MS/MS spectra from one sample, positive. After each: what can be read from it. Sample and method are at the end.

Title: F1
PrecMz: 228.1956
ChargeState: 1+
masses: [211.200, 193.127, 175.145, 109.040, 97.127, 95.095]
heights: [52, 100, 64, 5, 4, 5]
Tentative composition C13H26NO2+. A better scan would help confirm this. Some main peaks are unassigned, so the spectrum may be mixed. Retention time: 35.7 min. CE 35.

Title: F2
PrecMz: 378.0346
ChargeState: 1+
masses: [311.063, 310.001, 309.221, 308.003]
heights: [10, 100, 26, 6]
Likely inorganic or metal-containing ion. A better scan would help confirm this. (p = 0.78). Retention time: 35.7 min. CE 35.

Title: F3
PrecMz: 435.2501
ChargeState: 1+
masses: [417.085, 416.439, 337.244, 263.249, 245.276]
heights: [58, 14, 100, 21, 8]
Tentative composition C21H40O7P+. A better scan would help confirm this. Some main peaks are unassigned, so the spectrum may be mixed. Retention time: 35.8 min. CE 35.

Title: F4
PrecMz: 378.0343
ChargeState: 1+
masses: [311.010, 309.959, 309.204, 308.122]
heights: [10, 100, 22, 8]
Likely inorganic or metal-containing ion. A better scan would help confirm this. (p = 0.78). Retention time: 35.6 min. CE 35.

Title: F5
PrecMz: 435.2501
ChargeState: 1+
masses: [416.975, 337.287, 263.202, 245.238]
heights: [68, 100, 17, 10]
Tentative composition C21H40O7P+. A better scan would help confirm this. Some main peaks are unassigned, so the spectrum may be mixed. Retention time: 35.7 min. CE 35.

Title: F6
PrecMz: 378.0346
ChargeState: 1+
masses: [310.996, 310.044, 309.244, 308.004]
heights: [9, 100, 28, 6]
Likely inorganic or metal-containing ion. A better scan would help confirm this. (p = 0.78). Retention time: 35.5 min. CE 35.

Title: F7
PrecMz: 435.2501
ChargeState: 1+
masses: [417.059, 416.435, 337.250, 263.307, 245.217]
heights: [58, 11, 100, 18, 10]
Likely the lipid LPA 18:2 (C21H39O7P, [M+H]+). A better scan would help confirm this. (p = 0.71). Retention time: 35.6 min. CE 35.
Assigned peaks: 337.250 = C17H38O4P+ (C4H2O3 lost)

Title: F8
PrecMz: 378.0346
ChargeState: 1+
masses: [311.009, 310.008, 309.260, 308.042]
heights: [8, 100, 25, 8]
Likely inorganic or metal-containing ion. A better scan would help confirm this. (p = 0.78). Retention time: 35.5 min. CE 35.

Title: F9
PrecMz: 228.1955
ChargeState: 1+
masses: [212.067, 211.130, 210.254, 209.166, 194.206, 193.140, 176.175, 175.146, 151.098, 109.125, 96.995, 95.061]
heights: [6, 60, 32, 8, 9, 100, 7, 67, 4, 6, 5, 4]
Tentative composition C13H26NO2+. A better scan would help confirm this. Some main peaks are unassigned, so the spectrum may be mixed. Retention time: 35.6 min. CE 35.

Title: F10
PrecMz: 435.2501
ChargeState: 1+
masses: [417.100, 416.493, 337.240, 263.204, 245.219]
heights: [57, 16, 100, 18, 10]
Likely the lipid LPA 18:2 (C21H39O7P, [M+H]+). A better scan would help confirm this. (p = 0.71). Retention time: 35.5 min. CE 35.
Assigned peaks: 337.240 = C20H33O4+ (CH7O3P lost)

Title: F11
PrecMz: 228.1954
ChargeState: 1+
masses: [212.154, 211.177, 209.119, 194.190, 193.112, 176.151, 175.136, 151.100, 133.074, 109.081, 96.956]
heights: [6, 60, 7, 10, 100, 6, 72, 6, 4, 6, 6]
Tentative composition C13H26NO2+. A better scan would help confirm this. Some main peaks are unassigned, so the spectrum may be mixed. Retention time: 35.7 min. CE 35.

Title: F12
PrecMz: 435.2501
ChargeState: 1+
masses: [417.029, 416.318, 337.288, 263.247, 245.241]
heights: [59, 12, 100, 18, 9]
Tentative composition C21H40O7P+. A better scan would help confirm this. Some main peaks are unassigned, so the spectrum may be mixed. Retention time: 35.5 min. CE 35.

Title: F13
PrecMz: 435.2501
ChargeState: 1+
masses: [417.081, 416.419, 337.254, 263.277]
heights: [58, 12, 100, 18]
Tentative composition C21H40O7P+. A better scan would help confirm this. Some main peaks are unassigned, so the spectrum may be mixed. Retention time: 35.5 min. CE 35.

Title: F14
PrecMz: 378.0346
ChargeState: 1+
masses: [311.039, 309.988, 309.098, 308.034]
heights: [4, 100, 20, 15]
Likely inorganic or metal-containing ion. A better scan would help confirm this. (p = 0.78). Retention time: 35.8 min. CE 35.

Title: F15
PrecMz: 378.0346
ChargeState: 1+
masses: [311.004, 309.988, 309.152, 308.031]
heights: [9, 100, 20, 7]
Likely inorganic or metal-containing ion. A better scan would help confirm this. (p = 0.78). Retention time: 35.7 min. CE 35.

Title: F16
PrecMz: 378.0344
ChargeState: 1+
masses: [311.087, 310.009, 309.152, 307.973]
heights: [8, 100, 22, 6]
Likely inorganic or metal-containing ion. A better scan would help confirm this. (p = 0.78). Retention time: 35.6 min. CE 35.

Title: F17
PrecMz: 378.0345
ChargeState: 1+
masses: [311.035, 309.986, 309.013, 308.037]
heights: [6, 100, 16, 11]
Likely inorganic or metal-containing ion. A better scan would help confirm this. (p = 0.78). Retention time: 35.5 min. CE 35.

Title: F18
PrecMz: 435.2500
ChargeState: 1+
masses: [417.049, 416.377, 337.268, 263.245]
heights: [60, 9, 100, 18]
Tentative composition C21H40O7P+. A better scan would help confirm this. Some main peaks are unassigned, so the spectrum may be mixed. Retention time: 35.6 min. CE 35.

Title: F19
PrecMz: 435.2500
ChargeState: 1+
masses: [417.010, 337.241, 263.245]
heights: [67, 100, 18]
Tentative composition C21H40O7P+. A better scan would help confirm this. Some main peaks are unassigned, so the spectrum may be mixed. Retention time: 35.7 min. CE 35.

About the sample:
Listed for the study as a whole: Jatropha curcas, blank sample
Mass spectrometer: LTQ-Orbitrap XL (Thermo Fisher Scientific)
This injection: isolate: KDRI2022_SE15_JC0002; tissue: fruit; dev stage: stage 2; organism: Jatropha curcas
Study: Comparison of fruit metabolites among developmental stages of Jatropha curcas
